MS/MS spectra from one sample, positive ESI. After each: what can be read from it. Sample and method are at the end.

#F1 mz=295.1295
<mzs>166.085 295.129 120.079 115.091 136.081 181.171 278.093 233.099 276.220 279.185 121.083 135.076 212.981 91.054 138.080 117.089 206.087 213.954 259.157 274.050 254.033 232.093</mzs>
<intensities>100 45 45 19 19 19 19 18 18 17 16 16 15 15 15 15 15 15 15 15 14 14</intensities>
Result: Best ion formula, uncertain: C14H19N2O5+. Observed at 2.1 min.

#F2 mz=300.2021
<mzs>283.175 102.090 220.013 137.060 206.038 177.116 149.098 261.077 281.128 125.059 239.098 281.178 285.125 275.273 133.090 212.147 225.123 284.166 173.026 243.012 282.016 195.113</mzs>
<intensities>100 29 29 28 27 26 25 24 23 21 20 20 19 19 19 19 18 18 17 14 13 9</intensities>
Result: Ion formula C12H30NO7+; adduct and structure open. A better scan would help confirm this. Observed at 2.1 min.

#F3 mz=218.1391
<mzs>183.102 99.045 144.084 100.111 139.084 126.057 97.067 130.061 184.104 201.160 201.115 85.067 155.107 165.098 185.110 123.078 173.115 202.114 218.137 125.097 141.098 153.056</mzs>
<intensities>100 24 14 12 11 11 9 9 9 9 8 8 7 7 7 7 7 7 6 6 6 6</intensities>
<ion>"C10H15O3+" "C5H7O2+" "" "C6H14N+" "" "" "" "" "" "" "" "" "C9H15O2+" "" "" "" "" "" "C10H20NO4+ precursor" "C8H13O+" "" ""</ion>
Result: Best ion formula, uncertain: C10H20NO4+. Observed at 2.1 min.

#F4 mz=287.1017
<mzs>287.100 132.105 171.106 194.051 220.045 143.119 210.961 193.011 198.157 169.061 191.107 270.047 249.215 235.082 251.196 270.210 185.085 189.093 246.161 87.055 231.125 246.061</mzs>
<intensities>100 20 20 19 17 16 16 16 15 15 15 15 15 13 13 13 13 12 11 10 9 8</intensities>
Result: Ion formula C13H16N2NaO4+; adduct and structure open. Another ion of the same compound would help confirm this. Observed at 2.2 min.

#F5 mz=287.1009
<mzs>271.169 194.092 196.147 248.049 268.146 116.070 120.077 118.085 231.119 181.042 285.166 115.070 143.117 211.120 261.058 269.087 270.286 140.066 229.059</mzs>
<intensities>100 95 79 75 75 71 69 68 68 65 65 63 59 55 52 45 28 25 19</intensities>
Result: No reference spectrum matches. No confident formula. Small ions: 118.085 C5H12NO2+, 116.070 C5H10NO2+. Observed at 2.2 min.

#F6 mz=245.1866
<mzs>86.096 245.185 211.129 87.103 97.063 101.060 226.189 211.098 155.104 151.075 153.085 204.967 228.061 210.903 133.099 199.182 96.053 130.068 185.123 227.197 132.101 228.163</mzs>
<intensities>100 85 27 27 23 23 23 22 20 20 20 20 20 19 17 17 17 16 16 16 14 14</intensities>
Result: Likely formula C12H24N2O3 ([M+H]+, ion C12H25N2O3+). Observed at 2.3 min.

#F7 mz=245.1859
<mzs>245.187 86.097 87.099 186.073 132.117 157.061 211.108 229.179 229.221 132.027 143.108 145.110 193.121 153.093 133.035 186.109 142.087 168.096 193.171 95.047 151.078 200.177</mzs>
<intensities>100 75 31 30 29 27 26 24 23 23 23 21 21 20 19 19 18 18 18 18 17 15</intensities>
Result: Best ion formula, uncertain: C12H25N2O3+. A better scan would help confirm this. Observed at 2.3 min.

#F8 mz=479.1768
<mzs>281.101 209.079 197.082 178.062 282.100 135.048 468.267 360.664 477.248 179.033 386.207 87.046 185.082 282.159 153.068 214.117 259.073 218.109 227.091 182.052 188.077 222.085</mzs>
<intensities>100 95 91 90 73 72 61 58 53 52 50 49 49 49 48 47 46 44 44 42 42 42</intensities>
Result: Tentatively Kelampayoside A, COc1cc(OC2OC(COC3OCC(O)(CO)C3O)C(O)C(O)C2O)cc(OC)c1OC or a related isomer (C20H30O13, [M+H]+). Observed at 2.3 min.

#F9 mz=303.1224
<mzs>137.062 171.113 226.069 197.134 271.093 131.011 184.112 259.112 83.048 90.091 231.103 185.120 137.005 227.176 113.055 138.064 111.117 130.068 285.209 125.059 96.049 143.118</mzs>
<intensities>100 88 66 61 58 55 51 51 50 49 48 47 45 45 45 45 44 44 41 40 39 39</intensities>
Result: Best ion formula, uncertain: C17H19O5+. A better scan would help confirm this. Much of the strong signal is not assigned to this ion. Observed at 2.3 min.

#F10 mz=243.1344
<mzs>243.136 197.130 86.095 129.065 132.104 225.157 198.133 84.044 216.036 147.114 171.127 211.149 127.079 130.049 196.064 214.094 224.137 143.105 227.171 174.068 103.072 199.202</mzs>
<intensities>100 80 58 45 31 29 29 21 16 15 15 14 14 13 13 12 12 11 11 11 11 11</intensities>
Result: Likely formula C11H18N2O4 ([M+H]+, ion C11H19N2O4+). Observed at 2.3 min.

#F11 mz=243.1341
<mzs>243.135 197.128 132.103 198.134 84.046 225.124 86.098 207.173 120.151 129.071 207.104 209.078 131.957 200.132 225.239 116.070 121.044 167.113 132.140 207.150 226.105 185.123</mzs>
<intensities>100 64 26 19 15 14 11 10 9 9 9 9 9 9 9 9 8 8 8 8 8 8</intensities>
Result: Likely formula C11H18N2O4 ([M+H]+, ion C11H19N2O4+). Observed at 2.4 min.

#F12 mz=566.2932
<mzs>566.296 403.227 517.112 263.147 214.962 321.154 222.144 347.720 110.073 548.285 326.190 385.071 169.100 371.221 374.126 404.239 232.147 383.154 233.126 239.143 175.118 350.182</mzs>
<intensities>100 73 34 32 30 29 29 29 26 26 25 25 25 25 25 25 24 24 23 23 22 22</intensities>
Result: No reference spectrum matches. No confident formula. Mass differences fit H2O to 548.285, C6H10O5 to 404.239. Observed at 2.4 min.

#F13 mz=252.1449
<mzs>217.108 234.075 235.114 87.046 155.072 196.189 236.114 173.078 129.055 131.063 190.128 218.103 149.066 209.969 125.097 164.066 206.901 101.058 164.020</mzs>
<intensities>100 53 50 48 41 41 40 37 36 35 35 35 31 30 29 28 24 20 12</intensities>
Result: Ion formula C10H22NO6+; adduct and structure open. Another ion of the same compound would help confirm this. Observed at 2.4 min.

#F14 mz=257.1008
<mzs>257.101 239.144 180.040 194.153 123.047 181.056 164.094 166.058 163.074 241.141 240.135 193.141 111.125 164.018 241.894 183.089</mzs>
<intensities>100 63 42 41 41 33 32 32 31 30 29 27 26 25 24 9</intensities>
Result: Best ion formula, uncertain: C10H18NaO6+. Another ion of the same compound would help confirm this. Much of the strong signal is not assigned to this ion. Observed at 2.4 min.

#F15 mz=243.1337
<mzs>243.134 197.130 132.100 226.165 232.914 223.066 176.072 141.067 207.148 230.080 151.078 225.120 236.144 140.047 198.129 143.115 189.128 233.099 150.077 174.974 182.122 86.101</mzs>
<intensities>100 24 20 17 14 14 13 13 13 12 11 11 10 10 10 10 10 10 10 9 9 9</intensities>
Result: Likely formula C11H18N2O4 ([M+H]+, ion C11H19N2O4+). Observed at 2.5 min.

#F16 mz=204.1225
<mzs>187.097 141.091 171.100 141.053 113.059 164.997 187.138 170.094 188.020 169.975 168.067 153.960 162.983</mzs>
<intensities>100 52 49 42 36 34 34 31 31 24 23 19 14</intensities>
<ion>"C9H15O4+" "C8H13O2+" "" "C7H9O3+" "C6H9O2+" "" "" "" "" "" "" "" ""</ion>
Result: Best ion formula, uncertain: C9H18NO4+. Observed at 2.6 min.

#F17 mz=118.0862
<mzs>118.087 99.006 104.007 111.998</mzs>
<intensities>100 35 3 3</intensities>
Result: Best ion formula, uncertain: C5H12NO2+. Observed at 2.6 min.

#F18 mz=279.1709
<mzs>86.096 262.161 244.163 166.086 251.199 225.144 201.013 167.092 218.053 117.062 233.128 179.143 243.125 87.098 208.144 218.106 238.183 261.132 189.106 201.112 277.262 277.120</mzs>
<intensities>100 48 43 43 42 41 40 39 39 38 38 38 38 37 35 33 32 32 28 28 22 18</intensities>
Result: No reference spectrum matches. No confident formula. Mass differences fit C2H6O to 233.128. Small ions: 86.096 C5H12N+. Possible markers: 86.096 (leucine or isoleucine immonium). Observed at 2.6 min.

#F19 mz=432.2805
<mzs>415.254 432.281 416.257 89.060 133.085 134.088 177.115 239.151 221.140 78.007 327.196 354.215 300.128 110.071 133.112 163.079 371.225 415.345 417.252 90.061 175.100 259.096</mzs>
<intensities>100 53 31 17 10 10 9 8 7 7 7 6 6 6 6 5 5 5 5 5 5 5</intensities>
<ion>"C18H39O10+" "C18H42NO10+ precursor" "" "C4H9O2+" "C6H13O3+" "" "" "C10H23O6+" "" "" "" "C15H32NO8+" "" "" "" "" "C16H35O9+" "" "" "" "" ""</ion>
Result: Best ion formula, uncertain: C18H42NO10+. Another ion of the same compound would help confirm this. Observed at 2.6 min.

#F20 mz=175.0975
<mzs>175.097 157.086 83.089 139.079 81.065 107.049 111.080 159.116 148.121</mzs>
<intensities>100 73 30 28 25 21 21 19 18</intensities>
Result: Likely formula C8H14O4 ([M+H]+, ion C8H15O4+). Observed at 2.8 min.

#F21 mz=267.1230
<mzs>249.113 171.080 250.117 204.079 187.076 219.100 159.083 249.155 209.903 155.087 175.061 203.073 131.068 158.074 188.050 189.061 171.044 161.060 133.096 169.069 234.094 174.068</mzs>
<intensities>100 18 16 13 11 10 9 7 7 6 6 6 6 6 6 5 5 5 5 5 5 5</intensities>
<ion>"C14H17O4+" "C12H11O+" "" "" "C12H11O2+" "C13H15O3+" "" "" "" "C12H11+" "C7H11O5+" "" "" "" "" "" "C11H7O2+" "C10H9O2+" "" "" "" ""</ion>
Result: Best ion formula, uncertain: C14H19O5+. Observed at 2.8 min.

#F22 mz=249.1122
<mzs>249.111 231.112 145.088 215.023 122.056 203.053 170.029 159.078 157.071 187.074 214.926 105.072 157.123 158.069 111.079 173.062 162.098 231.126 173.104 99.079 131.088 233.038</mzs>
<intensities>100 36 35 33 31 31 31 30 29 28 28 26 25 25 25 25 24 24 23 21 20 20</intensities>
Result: Best ion formula, uncertain: C14H17O4+. A better scan would help confirm this. Much of the strong signal is not assigned to this ion. Observed at 2.8 min.

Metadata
Organism or sample type: Homo sapiens
Instrument: maXis
Sample: treatment: personal products resumed; method: C18 positive ESI, maXis Q-TOF; clinical group: healthy; material: skin swab, Foot; time: week 9
Study: BP-Microbiome Skin samples 12 volunteers
MassIVE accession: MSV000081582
